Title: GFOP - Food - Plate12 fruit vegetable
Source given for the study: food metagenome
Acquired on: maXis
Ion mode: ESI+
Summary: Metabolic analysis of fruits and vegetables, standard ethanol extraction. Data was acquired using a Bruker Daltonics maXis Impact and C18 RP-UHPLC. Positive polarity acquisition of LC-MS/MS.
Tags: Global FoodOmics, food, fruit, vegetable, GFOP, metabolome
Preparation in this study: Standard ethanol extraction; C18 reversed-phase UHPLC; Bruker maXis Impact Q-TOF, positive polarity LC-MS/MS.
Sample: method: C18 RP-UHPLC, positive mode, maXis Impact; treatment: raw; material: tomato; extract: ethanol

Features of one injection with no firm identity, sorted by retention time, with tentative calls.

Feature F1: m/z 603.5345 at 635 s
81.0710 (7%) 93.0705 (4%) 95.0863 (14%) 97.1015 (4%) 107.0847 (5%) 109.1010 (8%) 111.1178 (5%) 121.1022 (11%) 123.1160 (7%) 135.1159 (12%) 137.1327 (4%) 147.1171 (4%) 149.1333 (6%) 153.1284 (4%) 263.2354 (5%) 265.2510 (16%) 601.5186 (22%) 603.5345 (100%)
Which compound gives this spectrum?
The ion is C39H71O4+. Likely class: Glycerolipids. (p = 1.00).
Peaks: 603.5345: C39H71O4+ (precursor) | 265.2510: C18H33O+ | 263.2354: C18H31O+ | 149.1333: C11H17+ | 147.1171: C11H15+ | 137.1327: C10H17+ | 135.1159: C10H15+ | 123.1160: C9H15+ | 109.1010: C8H13+ | 107.0847: C8H11+ | 97.1015: C7H13+ | 95.0863: C7H11+ | 93.0705: C7H9+

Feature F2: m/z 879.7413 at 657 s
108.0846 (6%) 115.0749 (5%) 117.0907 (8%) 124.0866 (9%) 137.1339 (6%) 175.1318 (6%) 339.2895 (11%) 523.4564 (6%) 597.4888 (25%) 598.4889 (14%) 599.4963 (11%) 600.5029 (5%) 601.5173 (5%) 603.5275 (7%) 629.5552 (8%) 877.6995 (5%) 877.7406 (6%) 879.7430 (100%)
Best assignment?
Likely formula C57H98O6 ([M+H]+, ion C57H99O6+).

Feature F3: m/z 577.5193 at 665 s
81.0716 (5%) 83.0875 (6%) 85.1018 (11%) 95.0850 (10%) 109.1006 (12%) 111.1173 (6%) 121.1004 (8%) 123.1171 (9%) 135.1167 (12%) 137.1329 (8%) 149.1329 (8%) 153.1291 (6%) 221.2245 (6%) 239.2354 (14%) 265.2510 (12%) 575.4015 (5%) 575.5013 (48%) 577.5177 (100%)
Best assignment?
The ion is C37H69O4+. Likely class: Glycerolipids. (p = 0.99).
Peaks: 577.5177: C37H69O4+ (precursor) | 265.2510: C18H33O+ | 149.1329: C11H17+ | 137.1329: C10H17+ | 135.1167: C10H15+ | 123.1171: C9H15+ | 121.1004: C9H13+ | 111.1173: C8H15+ | 109.1006: C8H13+ | 95.0850: C7H11+ | 85.1018: C6H13+

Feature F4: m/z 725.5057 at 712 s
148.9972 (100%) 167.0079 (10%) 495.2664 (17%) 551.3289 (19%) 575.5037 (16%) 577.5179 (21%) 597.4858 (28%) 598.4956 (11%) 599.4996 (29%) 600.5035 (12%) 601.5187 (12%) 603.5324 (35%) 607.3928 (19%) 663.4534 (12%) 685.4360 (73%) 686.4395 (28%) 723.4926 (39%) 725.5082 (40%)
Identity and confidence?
Likely formula C39H75O8P ([M+Na]+, ion C39H75NaO8P+). Likely class: Glycerophospholipids. (p = 0.92).
Peaks: 725.5082: C39H75NaO8P+ (precursor) | 603.5324: C37H72NaO4+ | 601.5187: C37H70NaO4+ | 599.4996: C37H68NaO4+ | 167.0079: C2H9NaO5P+ | 148.9972: C2H7NaO4P+
Ranked candidates for C39H75O8P [M+Na]+: 1-palmitoyl-2-oleoyl-glycero-3-phosphoethanol, CCCCCCCCC=CCCCCCCCC(=O)OC(COC(=O)CCCCCCCCCCCCCCC)COP(=O)(O)OCC (0.30) | CCCCCCCCC=CCCCCCCCC(=O)OCC(COP(=O)(O)OCC)OC(=O)CCCCCCCCCCCCCCC (0.11) | not listed (0.59)

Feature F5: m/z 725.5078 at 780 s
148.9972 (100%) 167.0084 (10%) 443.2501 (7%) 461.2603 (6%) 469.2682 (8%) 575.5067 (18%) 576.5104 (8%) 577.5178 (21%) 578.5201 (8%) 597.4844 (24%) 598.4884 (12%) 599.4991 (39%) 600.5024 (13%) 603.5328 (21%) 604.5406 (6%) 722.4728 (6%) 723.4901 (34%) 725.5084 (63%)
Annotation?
Likely formula C39H75O8P ([M+Na]+, ion C39H75NaO8P+). Likely class: Glycerophospholipids. (p = 0.97).
Peaks: 725.5084: C39H75NaO8P+ (precursor) | 603.5328: C37H72NaO4+ | 599.4991: C37H68NaO4+ | 469.2682: C23H43NaO6P+ | 167.0084: C2H9NaO5P+ | 148.9972: C2H7NaO4P+
Ranked candidates for C39H75O8P [M+Na]+: 1-palmitoyl-2-oleoyl-glycero-3-phosphoethanol, CCCCCCCCC=CCCCCCCCC(=O)OC(COC(=O)CCCCCCCCCCCCCCC)COP(=O)(O)OCC (0.30) | CCCCCCCCC=CCCCCCCCC(=O)OCC(COP(=O)(O)OCC)OC(=O)CCCCCCCCCCCCCCC (0.11) | not listed (0.59)

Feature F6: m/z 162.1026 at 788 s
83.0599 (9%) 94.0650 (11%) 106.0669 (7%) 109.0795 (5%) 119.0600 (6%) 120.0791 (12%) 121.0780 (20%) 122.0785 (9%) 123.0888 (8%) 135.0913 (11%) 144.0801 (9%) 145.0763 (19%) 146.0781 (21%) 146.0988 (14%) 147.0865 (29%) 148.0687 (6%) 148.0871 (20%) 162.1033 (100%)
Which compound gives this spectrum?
Tentative composition C9H12N3+.
